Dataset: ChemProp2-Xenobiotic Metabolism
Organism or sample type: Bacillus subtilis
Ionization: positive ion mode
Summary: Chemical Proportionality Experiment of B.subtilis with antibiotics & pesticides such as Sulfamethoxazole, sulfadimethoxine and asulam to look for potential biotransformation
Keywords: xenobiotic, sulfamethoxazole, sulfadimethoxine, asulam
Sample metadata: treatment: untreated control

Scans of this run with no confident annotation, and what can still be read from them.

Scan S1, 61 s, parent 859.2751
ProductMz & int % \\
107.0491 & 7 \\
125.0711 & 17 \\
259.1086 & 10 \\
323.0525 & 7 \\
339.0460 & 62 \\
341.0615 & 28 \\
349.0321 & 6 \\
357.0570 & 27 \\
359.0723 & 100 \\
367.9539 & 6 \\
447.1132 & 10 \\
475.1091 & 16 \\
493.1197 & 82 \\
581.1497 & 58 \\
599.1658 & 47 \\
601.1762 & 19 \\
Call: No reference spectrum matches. Formula: undetermined. Fragments with one fitting formula: 125.0711 C6H9N2O+, 107.0491 C7H7O+.

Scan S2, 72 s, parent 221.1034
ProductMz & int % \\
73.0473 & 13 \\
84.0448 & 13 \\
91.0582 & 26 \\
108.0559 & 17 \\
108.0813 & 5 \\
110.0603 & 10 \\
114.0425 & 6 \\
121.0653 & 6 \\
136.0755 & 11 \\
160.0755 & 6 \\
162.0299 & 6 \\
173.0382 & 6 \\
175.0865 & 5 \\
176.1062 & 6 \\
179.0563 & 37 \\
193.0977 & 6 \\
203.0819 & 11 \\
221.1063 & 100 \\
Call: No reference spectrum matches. Formula: undetermined. Precursor loses C3H6 to 179.0563, C3H9N to 162.0299. Fragments with one fitting formula: 162.0299 C7H4N3O2+, 110.0603 C6H8NO+, 108.0813 C7H10N+, 108.0559 C5H6N3+, 84.0448 C4H6NO+.

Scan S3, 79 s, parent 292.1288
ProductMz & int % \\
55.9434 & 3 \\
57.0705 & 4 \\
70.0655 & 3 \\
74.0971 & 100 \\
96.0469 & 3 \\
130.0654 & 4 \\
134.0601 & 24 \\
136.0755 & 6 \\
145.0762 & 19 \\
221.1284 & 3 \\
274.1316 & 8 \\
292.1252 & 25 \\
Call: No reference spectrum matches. Ranked ion formulas (unconfirmed): C14H18N3O4+, score 0.30. Fragments with one fitting formula: 145.0762 C9H9N2+, 134.0601 C8H8NO+, 74.0971 C4H12N+.

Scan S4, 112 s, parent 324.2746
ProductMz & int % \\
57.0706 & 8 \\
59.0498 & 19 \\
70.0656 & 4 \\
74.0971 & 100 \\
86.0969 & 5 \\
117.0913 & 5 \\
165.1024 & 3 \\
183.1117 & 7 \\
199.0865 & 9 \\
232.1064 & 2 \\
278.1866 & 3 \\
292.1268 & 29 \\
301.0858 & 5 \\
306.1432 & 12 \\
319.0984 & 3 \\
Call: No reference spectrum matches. Formula: undetermined. Fragments with one fitting formula: 117.0913 C6H13O2+, 86.0969 C5H12N+, 74.0971 C4H12N+.

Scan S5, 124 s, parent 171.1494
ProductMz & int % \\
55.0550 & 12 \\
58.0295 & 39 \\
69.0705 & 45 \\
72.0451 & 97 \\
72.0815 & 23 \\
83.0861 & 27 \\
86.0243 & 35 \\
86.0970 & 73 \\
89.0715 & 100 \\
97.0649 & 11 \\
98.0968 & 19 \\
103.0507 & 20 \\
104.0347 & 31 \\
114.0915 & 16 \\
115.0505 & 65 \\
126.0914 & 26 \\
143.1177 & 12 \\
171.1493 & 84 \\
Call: C9H19N2O+; most likely C9H18N2O as [M+H]+. No structure assigned.
Possible structures for C9H18N2O [M+H]+ (probability): 3-Cyclohexyl-1,1-dimethylurea, CN(C)C(=O)NC1CCCCC1: 0.22; none of these: 0.78
Fragment ions: 55.0550 C4H7+; 58.0295 C2H4NO+; 69.0705 C5H9+; 72.0451 C3H6NO+ (loss of C6H13N); 72.0815 C4H10N+ (loss of C5H9NO); 83.0861 C6H11+ (loss of C3H8N2O); 86.0970 C5H12N+ (loss of C4H7NO); 89.0715 C3H9N2O+ (loss of C6H10); 97.0649 C6H9O+ (loss of C3H10N2); 98.0968 C6H12N+ (loss of C3H7NO); 114.0915 C6H12NO+ (loss of C3H7N); 126.0914 C7H12NO+ (loss of C2H7N); 143.1177 C7H15N2O+ (loss of C2H4); 171.1493 C9H19N2O+ precursor

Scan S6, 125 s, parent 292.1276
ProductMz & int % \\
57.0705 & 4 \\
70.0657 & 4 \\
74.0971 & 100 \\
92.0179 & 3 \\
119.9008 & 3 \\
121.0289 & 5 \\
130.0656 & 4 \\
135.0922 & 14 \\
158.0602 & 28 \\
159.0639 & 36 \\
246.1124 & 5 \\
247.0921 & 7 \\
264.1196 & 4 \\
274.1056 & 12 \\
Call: Best ion formula, uncertain: C12H19N3NaO4+.
Possible structures for C12H19N3O4 [M+Na]+ (probability): NC(=O)CC(N)C(=O)N1CC2CCCC2C1C(=O)O: 0.18; none of these: 0.82
Fragment ions: 57.0705 C4H9+; 74.0971 C4H12N+; 121.0289 C7H5O2+; 130.0656 C9H8N+; 135.0922 C8H11N2+; 158.0602 C10H8NO+; 159.0639 C5H12NaO4+

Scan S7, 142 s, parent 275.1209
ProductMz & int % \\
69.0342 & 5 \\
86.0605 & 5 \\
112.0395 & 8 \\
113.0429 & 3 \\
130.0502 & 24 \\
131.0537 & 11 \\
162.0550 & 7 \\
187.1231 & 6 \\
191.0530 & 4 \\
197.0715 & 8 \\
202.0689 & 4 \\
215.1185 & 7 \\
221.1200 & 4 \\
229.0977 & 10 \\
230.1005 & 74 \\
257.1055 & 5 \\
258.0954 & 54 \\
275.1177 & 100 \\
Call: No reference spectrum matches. Ranked ion formulas (unconfirmed): C9H20N2NaO6+, score 0.12. Precursor loses NH3 to 258.0954, CH3NO to 230.1005. Fragments with one fitting formula: 86.0605 C4H8NO+.

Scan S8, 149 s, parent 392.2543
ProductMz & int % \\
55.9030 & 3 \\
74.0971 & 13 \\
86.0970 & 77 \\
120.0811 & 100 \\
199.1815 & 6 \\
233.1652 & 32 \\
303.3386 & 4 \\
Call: [M+H]+ of C21H33N3O4; a weak lead is Phe-Leu-Leu, CC(C)CC(NC(=O)C(CC(C)C)NC(=O)C(N)Cc1ccccc1)C(=O)O or something close to it. Class: Polypeptides.
Fragment ions: 74.0971 C4H12N+; 86.0970 C5H12N+; 120.0811 C8H10N+; 199.1815 C11H23N2O+; 233.1652 C14H21N2O+

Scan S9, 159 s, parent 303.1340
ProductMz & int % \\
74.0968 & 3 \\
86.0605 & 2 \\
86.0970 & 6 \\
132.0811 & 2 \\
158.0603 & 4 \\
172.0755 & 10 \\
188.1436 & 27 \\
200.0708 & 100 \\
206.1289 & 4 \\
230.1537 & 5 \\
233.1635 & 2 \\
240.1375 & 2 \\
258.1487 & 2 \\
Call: C16H19N2O4+; most likely C16H18N2O4 as [M+H]+. No structure assigned.
Fragment ions: 86.0970 C5H12N+; 172.0755 C11H10NO+; 188.1436 C13H18N+; 200.0708 C12H10NO2+

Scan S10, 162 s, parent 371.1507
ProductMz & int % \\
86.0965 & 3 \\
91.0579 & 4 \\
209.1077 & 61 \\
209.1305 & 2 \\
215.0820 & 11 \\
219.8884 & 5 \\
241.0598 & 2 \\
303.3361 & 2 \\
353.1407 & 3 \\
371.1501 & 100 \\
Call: Best ion formula, uncertain: C22H19N4O2+.
Fragment ions: 209.1077 C14H13N2+; 215.0820 C12H11N2O2+; 353.1407 C22H17N4O+ (loss of H2O); 371.1501 C22H19N4O2+ precursor

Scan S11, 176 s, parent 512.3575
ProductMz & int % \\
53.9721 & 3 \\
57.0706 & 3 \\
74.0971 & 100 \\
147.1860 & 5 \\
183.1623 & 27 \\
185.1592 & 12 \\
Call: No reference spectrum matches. Ranked ion formulas (unconfirmed): C28H50NO7+, score 0.14. Fragments with one fitting formula: 74.0971 C4H12N+.

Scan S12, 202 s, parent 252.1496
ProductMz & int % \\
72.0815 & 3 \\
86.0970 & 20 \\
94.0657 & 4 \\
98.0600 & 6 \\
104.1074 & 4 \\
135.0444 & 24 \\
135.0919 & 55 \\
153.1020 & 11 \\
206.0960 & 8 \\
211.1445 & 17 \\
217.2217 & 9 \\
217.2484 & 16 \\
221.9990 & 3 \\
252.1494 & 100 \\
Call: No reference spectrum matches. Formula: undetermined. Fragments with one fitting formula: 104.1074 C5H14NO+, 94.0657 C6H8N+, 86.0970 C5H12N+.

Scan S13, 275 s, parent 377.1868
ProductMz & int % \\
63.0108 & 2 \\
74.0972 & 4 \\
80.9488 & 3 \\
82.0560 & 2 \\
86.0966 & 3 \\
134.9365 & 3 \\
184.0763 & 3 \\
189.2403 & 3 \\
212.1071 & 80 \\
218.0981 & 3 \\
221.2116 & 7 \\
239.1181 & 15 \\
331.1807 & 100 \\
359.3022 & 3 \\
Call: C23H25N2O3+; most likely C23H24N2O3 as [M+H]+. No structure assigned.
Fragment ions: 212.1071 C14H14NO+; 239.1181 C15H15N2O+; 331.1807 C22H23N2O+ (loss of CH2O2)

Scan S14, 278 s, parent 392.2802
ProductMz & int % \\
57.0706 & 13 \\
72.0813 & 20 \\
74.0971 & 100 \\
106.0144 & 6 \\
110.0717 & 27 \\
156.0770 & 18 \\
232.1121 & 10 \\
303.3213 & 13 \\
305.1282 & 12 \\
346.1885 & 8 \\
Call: Best ion formula, uncertain: C23H38NO4+. A better scan would help confirm this.
Possible structures for C23H37NO4 [M+H]+ (probability): methyl 4-[11-(butylamino)-11-oxoundecoxy]benzoate, CCCCNC(=O)CCCCCCCCCCOc1ccc(C(=O)OC)cc1: 0.30; CCN(CC)C(=O)C1CCC2C3CCC(=O)C(C)(CCC(=O)O)C3CCC12C: 0.07; none of these: 0.63
Fragment ions: 57.0706 C4H9+; 72.0813 C4H10N+; 74.0971 C4H12N+; 106.0144 C2H4NO4+

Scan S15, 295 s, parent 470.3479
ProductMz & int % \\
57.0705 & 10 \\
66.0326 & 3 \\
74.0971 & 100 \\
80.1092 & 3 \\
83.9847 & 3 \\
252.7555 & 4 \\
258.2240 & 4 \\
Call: Best ion formula, uncertain: C26H48NO6+.
Possible structures for C26H44O6 [M+NH4]+ (probability): [3-[di(nonoxy)methyl]-2-hydroxyphenyl] hydrogen carbonate, CCCCCCCCCOC(OCCCCCCCCC)c1cccc(OC(=O)O)c1O: 0.12; none of these: 0.88
Fragment ions: 57.0705 C4H9+; 74.0971 C4H12N+

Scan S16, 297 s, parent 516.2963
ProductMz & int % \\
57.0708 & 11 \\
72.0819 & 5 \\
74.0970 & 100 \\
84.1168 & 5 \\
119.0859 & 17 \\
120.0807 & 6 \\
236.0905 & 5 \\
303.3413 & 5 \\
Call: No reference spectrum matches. Ranked ion formulas (unconfirmed): C29H42NO7+, score 0.46. Fragments with one fitting formula: 120.0807 C8H10N+, 119.0859 C9H11+, 74.0970 C4H12N+.

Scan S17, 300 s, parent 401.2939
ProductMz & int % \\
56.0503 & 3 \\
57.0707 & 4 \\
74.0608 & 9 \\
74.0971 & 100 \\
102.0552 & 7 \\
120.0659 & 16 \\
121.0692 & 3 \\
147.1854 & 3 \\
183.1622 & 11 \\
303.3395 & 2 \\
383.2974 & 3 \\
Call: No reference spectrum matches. Formula: undetermined. Fragments with one fitting formula: 120.0659 C4H10NO3+, 102.0552 C4H8NO2+.

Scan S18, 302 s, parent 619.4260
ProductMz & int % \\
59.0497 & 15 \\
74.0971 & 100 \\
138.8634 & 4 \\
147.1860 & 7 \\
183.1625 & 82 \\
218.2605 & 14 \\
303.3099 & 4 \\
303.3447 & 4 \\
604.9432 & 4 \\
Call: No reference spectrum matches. Ranked ion formulas (unconfirmed): C42H55N2O2+, score 0.52. Top candidate: [M+H]+ of C42H54N2O2. Assuming C42H55N2O2+: fragments: 74.0971 C4H12N+, 59.0497 C3H7O+.

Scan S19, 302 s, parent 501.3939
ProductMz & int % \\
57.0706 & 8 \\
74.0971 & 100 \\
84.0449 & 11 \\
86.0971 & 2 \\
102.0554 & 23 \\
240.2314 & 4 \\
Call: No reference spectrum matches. Formula: undetermined. Fragments with one fitting formula: 102.0554 C4H8NO2+, 84.0449 C4H6NO+.

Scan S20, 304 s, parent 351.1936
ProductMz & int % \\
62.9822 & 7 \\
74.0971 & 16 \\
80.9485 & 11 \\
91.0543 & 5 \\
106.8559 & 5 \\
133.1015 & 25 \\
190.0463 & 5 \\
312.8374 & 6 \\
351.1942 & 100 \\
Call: The ion is C18H32KO4+. This ion alone may not settle the call.

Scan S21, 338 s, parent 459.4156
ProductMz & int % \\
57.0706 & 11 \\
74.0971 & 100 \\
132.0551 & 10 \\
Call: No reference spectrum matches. Ranked ion formulas (unconfirmed): C26H55N2O4+, score 0.09. Fragments with one fitting formula: 74.0971 C4H12N+.

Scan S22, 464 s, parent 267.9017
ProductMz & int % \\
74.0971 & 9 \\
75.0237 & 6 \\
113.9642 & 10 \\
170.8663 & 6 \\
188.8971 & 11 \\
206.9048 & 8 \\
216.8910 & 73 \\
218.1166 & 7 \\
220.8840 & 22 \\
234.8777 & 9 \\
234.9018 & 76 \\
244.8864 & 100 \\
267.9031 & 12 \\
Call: Likely inorganic or metal-containing ion.

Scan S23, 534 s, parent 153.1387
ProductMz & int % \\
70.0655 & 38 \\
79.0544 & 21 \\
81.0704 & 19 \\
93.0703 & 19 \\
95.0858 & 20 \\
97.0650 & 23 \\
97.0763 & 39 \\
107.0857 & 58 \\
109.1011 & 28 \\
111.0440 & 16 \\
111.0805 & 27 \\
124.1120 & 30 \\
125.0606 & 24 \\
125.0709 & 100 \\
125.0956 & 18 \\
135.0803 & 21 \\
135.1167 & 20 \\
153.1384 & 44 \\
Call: Best ion formula, uncertain: C9H17N2+.
